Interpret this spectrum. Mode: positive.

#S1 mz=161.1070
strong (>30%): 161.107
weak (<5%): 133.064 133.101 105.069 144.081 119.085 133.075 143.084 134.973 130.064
C10H13N2+; most likely C10H12N2 as [M+H]+. No structure assigned. Retention time: 50 s.

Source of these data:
Source given for the study: environmental samples
Acquired on: LTQ Orbitrap Elite
Material: sea spray aerosol on filter
Title: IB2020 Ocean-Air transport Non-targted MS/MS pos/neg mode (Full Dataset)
